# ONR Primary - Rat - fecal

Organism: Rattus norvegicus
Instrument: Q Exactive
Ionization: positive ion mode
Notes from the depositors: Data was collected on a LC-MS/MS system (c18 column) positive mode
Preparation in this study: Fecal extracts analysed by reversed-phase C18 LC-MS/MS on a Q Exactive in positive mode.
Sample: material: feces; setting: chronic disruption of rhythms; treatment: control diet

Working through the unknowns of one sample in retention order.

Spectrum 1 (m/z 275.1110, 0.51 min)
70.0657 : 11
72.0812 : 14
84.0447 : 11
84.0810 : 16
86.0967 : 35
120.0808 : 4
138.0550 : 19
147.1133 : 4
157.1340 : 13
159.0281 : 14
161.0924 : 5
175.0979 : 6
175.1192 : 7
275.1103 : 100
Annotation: Tentative composition C11H16N4NaO3+. This ion alone may not settle the call. (p = 0.72).
Peak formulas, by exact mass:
  m/z 70.0657 C4H8N+
  m/z 72.0812 C4H10N+
  m/z 84.0447 C4H6NO+
  m/z 84.0810 C5H10N+
  m/z 86.0967 C5H12N+
  m/z 120.0808 C8H10N+
  m/z 138.0550 C7H8NO2+
  m/z 159.0281 C5H4N4NaO+
  m/z 161.0924 C6H13N2O3+
  m/z 175.0979 C9H11N4+
  m/z 275.1103 C11H16N4NaO3+ precursor

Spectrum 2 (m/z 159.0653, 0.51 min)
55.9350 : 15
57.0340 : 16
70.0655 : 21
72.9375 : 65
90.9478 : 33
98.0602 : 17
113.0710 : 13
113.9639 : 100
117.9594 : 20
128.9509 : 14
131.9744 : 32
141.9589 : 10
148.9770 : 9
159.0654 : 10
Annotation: Fragments with one fitting formula: 113.0710 C5H9N2O+, 98.0602 C5H8NO+, 57.0340 C3H5O+.

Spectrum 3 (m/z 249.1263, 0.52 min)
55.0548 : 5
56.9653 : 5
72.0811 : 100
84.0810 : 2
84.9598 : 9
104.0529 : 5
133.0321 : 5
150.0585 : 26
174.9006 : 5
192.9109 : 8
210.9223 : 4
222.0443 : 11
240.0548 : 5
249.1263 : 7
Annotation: Tentatively CSCCC(NC(=O)C(N)C(C)C)C(=O)O or a related isomer (C10H20N2O3S, [M+H]+). (p = 0.67).
Structure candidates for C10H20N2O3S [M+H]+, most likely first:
  49% CSCCC(NC(=O)C(N)C(C)C)C(=O)O
  51% other
Peak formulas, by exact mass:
  m/z 55.0548 C4H7+
  m/z 72.0811 C4H10N+
  m/z 104.0529 C4H10NS+
  m/z 133.0321 C5H9O2S+
  m/z 150.0585 C5H12NO2S+
  m/z 249.1263 C10H21N2O3S+ precursor

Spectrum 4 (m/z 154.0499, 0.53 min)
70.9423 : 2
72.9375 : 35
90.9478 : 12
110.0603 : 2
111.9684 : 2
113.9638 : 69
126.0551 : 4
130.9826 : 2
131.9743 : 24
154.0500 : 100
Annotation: Likely inorganic or metal-containing ion. (p = 0.80)

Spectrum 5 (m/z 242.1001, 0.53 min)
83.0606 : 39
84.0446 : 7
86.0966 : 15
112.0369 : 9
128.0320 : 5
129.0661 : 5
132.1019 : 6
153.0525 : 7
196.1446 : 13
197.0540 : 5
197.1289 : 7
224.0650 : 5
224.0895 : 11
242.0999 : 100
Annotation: Composition C9H17NNaO5+; not identified further. (p = 0.99).
Peak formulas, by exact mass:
  m/z 84.0446 C4H6NO+
  m/z 86.0966 C5H12N+
  m/z 112.0369 C3H7NNaO2+
  m/z 128.0320 C3H7NNaO3+
  m/z 132.1019 C6H14NO2+
  m/z 153.0525 C6H10NaO3+
  m/z 224.0895 C9H15NNaO4+
  m/z 242.0999 C9H17NNaO5+ precursor

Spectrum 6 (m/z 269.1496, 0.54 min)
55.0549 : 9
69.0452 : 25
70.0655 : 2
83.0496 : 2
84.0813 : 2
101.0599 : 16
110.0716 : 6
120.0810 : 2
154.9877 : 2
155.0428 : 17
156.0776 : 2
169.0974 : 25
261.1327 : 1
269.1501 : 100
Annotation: Tentative composition C13H21N2O4+. This ion alone may not settle the call. (p = 0.80).
Peak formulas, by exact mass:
  m/z 55.0549 C4H7+
  m/z 69.0452 C3H5N2+
  m/z 70.0655 C4H8N+
  m/z 83.0496 C5H7O+
  m/z 84.0813 C5H10N+
  m/z 101.0599 C5H9O2+
  m/z 120.0810 C8H10N+
  m/z 169.0974 C8H13N2O2+
  m/z 269.1501 C13H21N2O4+ precursor

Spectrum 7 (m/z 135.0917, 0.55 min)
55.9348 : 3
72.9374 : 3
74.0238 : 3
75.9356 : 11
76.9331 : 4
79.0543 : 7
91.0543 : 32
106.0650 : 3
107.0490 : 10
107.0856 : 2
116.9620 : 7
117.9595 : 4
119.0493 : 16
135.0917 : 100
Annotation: Composition C8H11N2+; not identified further.

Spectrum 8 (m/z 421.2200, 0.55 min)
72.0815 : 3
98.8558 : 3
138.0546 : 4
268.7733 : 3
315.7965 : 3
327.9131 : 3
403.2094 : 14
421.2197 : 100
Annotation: Tentative composition C21H34NaO7+. This scan alone may not settle the call.
